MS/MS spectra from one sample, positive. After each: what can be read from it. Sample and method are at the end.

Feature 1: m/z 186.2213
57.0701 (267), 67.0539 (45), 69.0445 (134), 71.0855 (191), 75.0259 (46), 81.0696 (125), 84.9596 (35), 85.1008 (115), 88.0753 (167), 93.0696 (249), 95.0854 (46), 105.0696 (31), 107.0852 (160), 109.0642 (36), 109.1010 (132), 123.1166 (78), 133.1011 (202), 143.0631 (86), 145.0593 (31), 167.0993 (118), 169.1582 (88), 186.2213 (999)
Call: Composition C12H28N+; not identified further. Retention time: 9.5 min.

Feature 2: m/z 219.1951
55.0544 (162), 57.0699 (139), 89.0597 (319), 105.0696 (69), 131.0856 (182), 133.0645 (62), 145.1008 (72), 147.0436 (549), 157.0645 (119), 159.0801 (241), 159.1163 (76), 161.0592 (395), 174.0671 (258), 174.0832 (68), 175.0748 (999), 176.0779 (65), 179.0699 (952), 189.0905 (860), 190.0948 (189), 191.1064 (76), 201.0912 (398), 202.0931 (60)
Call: Ion formula probably C12H27O3+. A better scan would help confirm this. Some main peaks are unassigned, so the spectrum may be mixed. Retention time: 9.5 min.

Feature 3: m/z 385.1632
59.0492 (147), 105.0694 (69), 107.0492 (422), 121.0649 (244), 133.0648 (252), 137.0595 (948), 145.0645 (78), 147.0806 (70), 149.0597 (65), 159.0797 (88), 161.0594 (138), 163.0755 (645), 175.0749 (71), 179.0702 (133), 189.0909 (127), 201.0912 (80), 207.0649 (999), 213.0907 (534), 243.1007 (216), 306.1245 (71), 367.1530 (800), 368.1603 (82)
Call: Ion C22H25O6+, likely [M+H]+ of C22H24O6; structure open. Estimated probability 0.75. Retention time: 9.5 min.
Peak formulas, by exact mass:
m/z 367.1530 C22H23O5+ (loss of H2O)
m/z 243.1007 C15H15O3+
m/z 213.0907 C14H13O2+
m/z 207.0649 C11H11O4+
m/z 201.0912 C13H13O2+
m/z 189.0909 C12H13O2+
m/z 179.0702 C10H11O3+
m/z 175.0749 C11H11O2+
m/z 163.0755 C10H11O2+
m/z 161.0594 C10H9O2+
m/z 159.0797 C11H11O+
m/z 149.0597 C9H9O2+
m/z 147.0806 C10H11O+
m/z 145.0645 C10H9O+
m/z 137.0595 C8H9O2+
m/z 133.0648 C9H9O+
m/z 121.0649 C8H9O+
m/z 107.0492 C7H7O+
m/z 105.0694 C8H9+
m/z 59.0492 C3H7O+

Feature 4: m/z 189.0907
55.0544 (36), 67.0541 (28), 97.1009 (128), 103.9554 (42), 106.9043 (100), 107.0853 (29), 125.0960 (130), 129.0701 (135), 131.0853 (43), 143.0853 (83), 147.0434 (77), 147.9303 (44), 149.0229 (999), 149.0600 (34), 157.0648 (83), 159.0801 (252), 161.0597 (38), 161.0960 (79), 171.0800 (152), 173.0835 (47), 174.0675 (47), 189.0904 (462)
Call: Composition C12H13O2+; not identified further. Retention time: 9.5 min.

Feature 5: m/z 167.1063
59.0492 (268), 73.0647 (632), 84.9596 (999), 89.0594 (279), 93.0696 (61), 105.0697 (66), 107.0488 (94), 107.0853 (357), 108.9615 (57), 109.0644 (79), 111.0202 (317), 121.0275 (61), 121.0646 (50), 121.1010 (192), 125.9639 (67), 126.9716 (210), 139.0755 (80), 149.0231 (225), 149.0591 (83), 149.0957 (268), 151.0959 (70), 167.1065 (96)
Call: Composition C10H15O2+; not identified further. Estimated probability 0.93. Retention time: 9.5 min.
Peak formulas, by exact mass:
m/z 167.1065 C10H15O2+ (precursor)
m/z 149.0957 C10H13O+ (loss of H2O)
m/z 139.0755 C8H11O2+ (loss of C2H4)
m/z 121.1010 C9H13+ (loss of CH2O2)
m/z 121.0646 C8H9O+ (loss of C2H6O)
m/z 109.0644 C7H9O+ (loss of C3H6O)
m/z 107.0853 C8H11+ (loss of C2H4O2)
m/z 107.0488 C7H7O+ (loss of C3H8O)
m/z 105.0697 C8H9+ (loss of C2H6O2)
m/z 93.0696 C7H9+ (loss of C3H6O2)
m/z 73.0647 C4H9O+ (loss of C6H6O)
m/z 59.0492 C3H7O+

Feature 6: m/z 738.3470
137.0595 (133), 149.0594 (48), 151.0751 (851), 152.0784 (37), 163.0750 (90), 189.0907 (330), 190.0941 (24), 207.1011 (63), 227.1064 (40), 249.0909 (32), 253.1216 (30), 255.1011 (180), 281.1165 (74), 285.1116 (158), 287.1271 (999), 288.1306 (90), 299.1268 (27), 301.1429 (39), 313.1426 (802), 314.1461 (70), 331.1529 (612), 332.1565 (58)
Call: Tentatively Dihydrodehydrodiconiferyl alcohol, COc1cc(C2Oc3c(OC)cc(CCCO)cc3C2CO)ccc1O or a related isomer (C20H24O6, [2M+NH4]+). This ion alone may not settle the call. Estimated probability 0.58. Retention time: 9.5 min.
Peak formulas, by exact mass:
m/z 331.1529 C19H23O5+
m/z 313.1426 C19H21O4+
m/z 287.1271 C17H19O4+
m/z 285.1116 C17H17O4+
m/z 281.1165 C18H17O3+
m/z 255.1011 C16H15O3+
m/z 227.1064 C15H15O2+
m/z 207.1011 C12H15O3+
m/z 189.0907 C12H13O2+
m/z 163.0750 C10H11O2+
m/z 151.0751 C9H11O2+
m/z 149.0594 C9H9O2+
m/z 137.0595 C8H9O2+

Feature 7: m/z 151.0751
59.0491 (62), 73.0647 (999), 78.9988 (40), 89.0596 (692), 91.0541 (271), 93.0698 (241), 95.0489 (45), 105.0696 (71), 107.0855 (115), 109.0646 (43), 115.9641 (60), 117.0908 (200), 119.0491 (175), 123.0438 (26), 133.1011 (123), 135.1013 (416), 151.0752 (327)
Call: Composition C9H11O2+; not identified further. May be an in-source fragment. Retention time: 9.5 min.

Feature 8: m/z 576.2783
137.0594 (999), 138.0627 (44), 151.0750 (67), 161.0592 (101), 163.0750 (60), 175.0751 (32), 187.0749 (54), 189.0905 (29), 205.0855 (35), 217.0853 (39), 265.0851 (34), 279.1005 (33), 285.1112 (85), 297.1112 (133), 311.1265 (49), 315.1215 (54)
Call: Tentatively COc1cc(CC(CO)C(CO)Cc2ccc(OC(CO)C(O)c3ccc(O)c(OC)c3)c(OC)c2)ccc1O or a related isomer (C30H38O10, [M+NH4]+). Estimated probability 0.52. Retention time: 9.5 min.
Possible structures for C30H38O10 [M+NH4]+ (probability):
COc1cc(CC(CO)C(CO)Cc2ccc(OC(CO)C(O)c3ccc(O)c(OC)c3)c(OC)c2)ccc1O 0.33
other 0.67
Peak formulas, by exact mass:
m/z 315.1215 C18H19O5+
m/z 311.1265 C19H19O4+
m/z 297.1112 C18H17O4+
m/z 285.1112 C17H17O4+
m/z 187.0749 C12H11O2+
m/z 163.0750 C10H11O2+
m/z 161.0592 C10H9O2+
m/z 151.0750 C9H11O2+
m/z 137.0594 C8H9O2+

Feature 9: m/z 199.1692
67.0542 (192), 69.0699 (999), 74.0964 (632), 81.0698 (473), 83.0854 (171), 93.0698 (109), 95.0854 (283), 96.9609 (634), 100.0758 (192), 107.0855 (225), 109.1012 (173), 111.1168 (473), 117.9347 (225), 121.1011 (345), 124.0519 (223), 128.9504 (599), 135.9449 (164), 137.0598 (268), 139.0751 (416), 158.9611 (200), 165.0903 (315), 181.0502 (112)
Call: Ion C12H23O2+, likely [M+H]+ of C12H22O2; structure open. Retention time: 9.6 min.

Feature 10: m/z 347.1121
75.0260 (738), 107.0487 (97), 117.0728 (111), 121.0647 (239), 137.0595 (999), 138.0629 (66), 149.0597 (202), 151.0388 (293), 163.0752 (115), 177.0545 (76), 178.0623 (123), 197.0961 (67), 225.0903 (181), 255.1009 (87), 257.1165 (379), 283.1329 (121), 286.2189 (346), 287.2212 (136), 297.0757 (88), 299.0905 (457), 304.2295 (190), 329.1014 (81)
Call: Ion C18H19O7+, likely [M+H]+ of C18H18O7; structure open. Estimated probability 0.78. Retention time: 9.6 min.
Peak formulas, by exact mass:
m/z 329.1014 C18H17O6+ (loss of H2O)
m/z 299.0905 C17H15O5+ (loss of CH4O2)
m/z 297.0757 C17H13O5+ (loss of CH6O2)
m/z 257.1165 C16H17O3+ (loss of C2H2O4)
m/z 255.1009 C16H15O3+ (loss of C2H4O4)
m/z 225.0903 C15H13O2+
m/z 197.0961 C14H13O+
m/z 178.0623 C10H10O3+•
m/z 177.0545 C10H9O3+
m/z 163.0752 C10H11O2+
m/z 151.0388 C8H7O3+
m/z 149.0597 C9H9O2+
m/z 137.0595 C8H9O2+
m/z 121.0647 C8H9O+
m/z 107.0487 C7H7O+

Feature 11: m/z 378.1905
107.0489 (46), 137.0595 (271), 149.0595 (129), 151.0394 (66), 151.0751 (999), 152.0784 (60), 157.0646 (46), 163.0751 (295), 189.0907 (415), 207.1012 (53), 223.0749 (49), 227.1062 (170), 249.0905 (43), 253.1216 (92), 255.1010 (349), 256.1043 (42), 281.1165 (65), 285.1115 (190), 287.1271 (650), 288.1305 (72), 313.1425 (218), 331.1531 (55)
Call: Tentatively Dihydrodehydrodiconiferyl alcohol, COc1cc(C2Oc3c(OC)cc(CCCO)cc3C2CO)ccc1O or a related isomer (C20H24O6, [M+NH4]+). Estimated probability 0.63. Retention time: 9.6 min.
Possible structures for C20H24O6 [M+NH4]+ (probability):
Dihydrodehydrodiconiferyl alcohol, COc1cc(C2Oc3c(OC)cc(CCCO)cc3C2CO)ccc1O 0.35
COc1cc(C2Oc3c(OC)cc(C(O)C(C)O)cc3C2C)ccc1O 0.06
other 0.59
Peak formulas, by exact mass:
m/z 331.1531 C19H23O5+ (loss of CH5NO)
m/z 313.1425 C19H21O4+ (loss of CH7NO2)
m/z 287.1271 C17H19O4+ (loss of C3H9NO2)
m/z 285.1115 C17H17O4+ (loss of C3H11NO2)
m/z 281.1165 C18H17O3+ (loss of C2H11NO3)
m/z 253.1216 C17H17O2+
m/z 249.0905 C17H13O2+
m/z 227.1062 C15H15O2+
m/z 207.1012 C12H15O3+
m/z 189.0907 C12H13O2+
m/z 163.0751 C10H11O2+
m/z 157.0646 C11H9O+
m/z 151.0751 C9H11O2+
m/z 151.0394 C8H7O3+
m/z 149.0595 C9H9O2+
m/z 137.0595 C8H9O2+
m/z 107.0489 C7H7O+

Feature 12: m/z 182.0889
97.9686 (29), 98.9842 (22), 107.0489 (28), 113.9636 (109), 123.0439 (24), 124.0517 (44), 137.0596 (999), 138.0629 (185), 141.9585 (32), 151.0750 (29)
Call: Ion C10H13O3+, likely [M+H]+ of C10H12O3; structure open. What was isolated is the M+1 isotope of that ion. Estimated probability 0.81. Retention time: 9.6 min.

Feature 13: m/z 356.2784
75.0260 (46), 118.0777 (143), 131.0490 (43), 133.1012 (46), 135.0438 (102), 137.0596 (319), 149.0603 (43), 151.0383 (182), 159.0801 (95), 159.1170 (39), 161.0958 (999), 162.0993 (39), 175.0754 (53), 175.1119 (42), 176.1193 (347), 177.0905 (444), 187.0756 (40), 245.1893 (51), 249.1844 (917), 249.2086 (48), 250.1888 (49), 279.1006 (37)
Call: Tentatively 1,4-bis(2-tert-butylperoxypropan-2-yl)benzene, CC(C)(C)OOC(C)(C)c1ccc(C(C)(C)OOC(C)(C)C)cc1 (C20H34O4, [M+NH4]+). Estimated probability 0.54. Retention time: 9.6 min.
Possible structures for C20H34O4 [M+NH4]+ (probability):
1,4-bis(2-tert-butylperoxypropan-2-yl)benzene, CC(C)(C)OOC(C)(C)c1ccc(C(C)(C)OOC(C)(C)C)cc1 0.54
other 0.46
Peak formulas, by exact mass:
m/z 245.1893 C17H25O+
m/z 177.0905 C11H13O2+
m/z 176.1193 C12H16O+•
m/z 175.1119 C12H15O+
m/z 175.0754 C11H11O2+
m/z 161.0958 C11H13O+
m/z 159.0801 C11H11O+
m/z 151.0383 C8H7O3+
m/z 149.0603 C9H9O2+
m/z 137.0596 C8H9O2+
m/z 135.0438 C8H7O2+
m/z 133.1012 C10H13+
m/z 131.0490 C9H7O+
m/z 118.0777 C9H10+•

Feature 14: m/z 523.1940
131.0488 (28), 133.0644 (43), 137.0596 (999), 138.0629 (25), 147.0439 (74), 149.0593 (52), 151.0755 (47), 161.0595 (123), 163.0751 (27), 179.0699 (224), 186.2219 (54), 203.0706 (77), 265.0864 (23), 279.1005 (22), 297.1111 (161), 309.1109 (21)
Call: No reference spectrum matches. Ranked ion formulas (unconfirmed): C21H35N2O11S+ (100% of fragment height). Retention time: 9.6 min.

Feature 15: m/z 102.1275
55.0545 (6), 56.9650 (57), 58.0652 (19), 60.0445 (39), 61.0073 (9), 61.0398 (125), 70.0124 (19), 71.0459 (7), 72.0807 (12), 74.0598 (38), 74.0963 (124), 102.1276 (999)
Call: Composition C6H16N+; not identified further. Retention time: 9.7 min.

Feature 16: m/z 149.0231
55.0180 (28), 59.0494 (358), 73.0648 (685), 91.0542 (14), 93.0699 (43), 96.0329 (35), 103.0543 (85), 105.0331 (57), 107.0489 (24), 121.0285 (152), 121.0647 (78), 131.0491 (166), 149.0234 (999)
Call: Composition C8H5O3+; not identified further. May be an in-source fragment. Retention time: 9.7 min.

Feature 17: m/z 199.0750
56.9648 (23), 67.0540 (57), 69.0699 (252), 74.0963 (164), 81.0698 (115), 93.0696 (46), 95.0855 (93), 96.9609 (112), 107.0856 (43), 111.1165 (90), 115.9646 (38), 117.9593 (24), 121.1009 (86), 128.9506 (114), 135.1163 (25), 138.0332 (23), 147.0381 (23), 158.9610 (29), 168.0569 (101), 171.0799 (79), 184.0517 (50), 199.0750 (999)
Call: Ion formula probably C13H11O2+. May be an in-source fragment. Retention time: 9.7 min.

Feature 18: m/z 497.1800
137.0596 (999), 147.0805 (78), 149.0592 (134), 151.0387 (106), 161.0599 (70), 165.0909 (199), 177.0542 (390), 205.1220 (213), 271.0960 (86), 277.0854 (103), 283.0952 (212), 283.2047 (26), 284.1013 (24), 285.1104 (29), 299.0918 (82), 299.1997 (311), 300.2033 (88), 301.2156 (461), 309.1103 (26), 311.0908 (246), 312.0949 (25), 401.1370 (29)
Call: Ion formula probably C27H29O9+. Estimated probability 0.77. Retention time: 9.7 min.
Peak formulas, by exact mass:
m/z 311.0908 C18H15O5+
m/z 299.0918 C17H15O5+
m/z 283.0952 C17H15O4+
m/z 277.0854 C18H13O3+
m/z 271.0960 C16H15O4+
m/z 205.1220 C13H17O2+
m/z 177.0542 C10H9O3+
m/z 165.0909 C10H13O2+
m/z 161.0599 C10H9O2+
m/z 151.0387 C8H7O3+
m/z 149.0592 C9H9O2+
m/z 147.0805 C10H11O+
m/z 137.0596 C8H9O2+

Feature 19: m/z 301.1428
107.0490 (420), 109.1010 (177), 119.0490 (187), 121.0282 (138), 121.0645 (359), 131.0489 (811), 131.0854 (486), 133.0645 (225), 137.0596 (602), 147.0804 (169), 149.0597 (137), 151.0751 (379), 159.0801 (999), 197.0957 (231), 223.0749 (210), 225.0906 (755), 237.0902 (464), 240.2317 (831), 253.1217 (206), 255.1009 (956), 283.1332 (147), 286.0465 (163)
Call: Ion C18H21O4+, likely [M+H]+ of C18H20O4; structure open. Estimated probability 0.90. Retention time: 9.7 min.
Peak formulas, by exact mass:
m/z 283.1332 C18H19O3+ (loss of H2O)
m/z 255.1009 C16H15O3+ (loss of C2H6O)
m/z 253.1217 C17H17O2+ (loss of CH4O2)
m/z 237.0902 C16H13O2+ (loss of C2H8O2)
m/z 225.0906 C15H13O2+ (loss of C3H8O2)
m/z 223.0749 C15H11O2+ (loss of C3H10O2)
m/z 197.0957 C14H13O+
m/z 159.0801 C11H11O+
m/z 151.0751 C9H11O2+
m/z 149.0597 C9H9O2+
m/z 147.0804 C10H11O+
m/z 137.0596 C8H9O2+
m/z 133.0645 C9H9O+
m/z 131.0854 C10H11+
m/z 131.0489 C9H7O+
m/z 121.0645 C8H9O+
m/z 121.0282 C7H5O2+
m/z 119.0490 C8H7O+
m/z 109.1010 C8H13+
m/z 107.0490 C7H7O+

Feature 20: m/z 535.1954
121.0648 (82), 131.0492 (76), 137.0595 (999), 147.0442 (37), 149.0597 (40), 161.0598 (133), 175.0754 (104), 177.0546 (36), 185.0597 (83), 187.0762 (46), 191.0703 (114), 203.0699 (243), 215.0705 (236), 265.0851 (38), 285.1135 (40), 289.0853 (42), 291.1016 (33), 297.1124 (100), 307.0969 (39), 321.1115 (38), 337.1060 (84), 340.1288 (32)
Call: Tentatively COc1cc(C2Oc3c(OC)cc(C4Oc5c(OC)cc(C=CC=O)cc5C4CO)cc3C2CO)ccc1O or a related isomer (C30H30O9, [M+H]+). Estimated probability 0.51. Retention time: 9.7 min.
Possible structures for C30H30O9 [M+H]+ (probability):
COc1cc(C2Oc3c(OC)cc(C4Oc5c(OC)cc(C=CC=O)cc5C4CO)cc3C2CO)ccc1O 0.43
other 0.57
Peak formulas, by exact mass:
m/z 337.1060 C20H17O5+
m/z 297.1124 C18H17O4+
m/z 289.0853 C19H13O3+
m/z 215.0705 C13H11O3+
m/z 203.0699 C12H11O3+
m/z 191.0703 C11H11O3+
m/z 185.0597 C12H9O2+
m/z 175.0754 C11H11O2+
m/z 161.0598 C10H9O2+
m/z 149.0597 C9H9O2+
m/z 137.0595 C8H9O2+
m/z 131.0492 C9H7O+
m/z 121.0648 C8H9O+

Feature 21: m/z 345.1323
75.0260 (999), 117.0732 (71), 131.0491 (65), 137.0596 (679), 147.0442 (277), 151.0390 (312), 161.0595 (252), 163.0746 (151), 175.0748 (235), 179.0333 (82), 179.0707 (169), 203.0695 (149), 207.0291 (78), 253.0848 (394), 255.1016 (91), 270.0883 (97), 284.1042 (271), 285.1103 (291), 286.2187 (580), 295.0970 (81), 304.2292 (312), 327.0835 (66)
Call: Composition C19H21O6+; not identified further. Estimated probability 0.99. Retention time: 9.7 min.
Peak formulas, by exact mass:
m/z 295.0970 C18H15O4+ (loss of CH6O2)
m/z 284.1042 C17H16O4+•
m/z 255.1016 C16H15O3+ (loss of C3H6O3)
m/z 253.0848 C16H13O3+ (loss of C3H8O3)
m/z 207.0291 C10H7O5+
m/z 203.0695 C12H11O3+
m/z 179.0707 C10H11O3+
m/z 179.0333 C9H7O4+
m/z 175.0748 C11H11O2+
m/z 163.0746 C10H11O2+
m/z 161.0595 C10H9O2+
m/z 151.0390 C8H7O3+
m/z 147.0442 C9H7O2+
m/z 137.0596 C8H9O2+
m/z 131.0491 C9H7O+

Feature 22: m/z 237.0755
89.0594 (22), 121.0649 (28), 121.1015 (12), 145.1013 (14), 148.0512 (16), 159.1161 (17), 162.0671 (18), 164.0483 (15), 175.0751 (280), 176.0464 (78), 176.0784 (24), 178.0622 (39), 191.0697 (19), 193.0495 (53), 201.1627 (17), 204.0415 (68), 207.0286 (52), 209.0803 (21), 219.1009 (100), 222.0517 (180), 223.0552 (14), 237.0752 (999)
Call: Likely 6,7,8-trimethoxychromen-2-one, COc1cc2ccc(=O)oc2c(OC)c1OC or a close isomer (C12H12O5, [M+H]+). Estimated probability 0.80. Retention time: 9.8 min.
Possible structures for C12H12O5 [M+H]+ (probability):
6,7,8-trimethoxychromen-2-one, COc1cc2ccc(=O)oc2c(OC)c1OC 0.44
5,6,7-Trimethoxycoumarin, COc1cc2oc(=O)ccc2c(OC)c1OC 0.07
other 0.49
Peak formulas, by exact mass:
m/z 237.0752 C12H13O5+ (precursor)
m/z 222.0517 C11H10O5+•
m/z 209.0803 C11H13O4+ (loss of CO)
m/z 207.0286 C10H7O5+ (loss of C2H6)
m/z 204.0415 C11H8O4+•
m/z 193.0495 C10H9O4+ (loss of C2H4O)
m/z 191.0697 C11H11O3+ (loss of CH2O2)
m/z 178.0622 C10H10O3+•
m/z 176.0464 C10H8O3+•
m/z 175.0751 C11H11O2+ (loss of CH2O3)
m/z 121.1015 C9H13+
m/z 121.0649 C8H9O+
m/z 89.0594 C4H9O2+

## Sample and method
Listed for the study as a whole: Aspergillaceae sp., Meruliaceae sp.
Acquired on: Q Exactive Plus
Study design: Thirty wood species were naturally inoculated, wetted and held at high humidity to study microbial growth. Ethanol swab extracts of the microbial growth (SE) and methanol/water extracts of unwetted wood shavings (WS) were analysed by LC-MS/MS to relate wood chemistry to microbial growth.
Material: unwetted wood shavings
Extract: 50/50 methanol/water
Data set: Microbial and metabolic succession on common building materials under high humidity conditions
Tags: metabolomics, built environment, wood
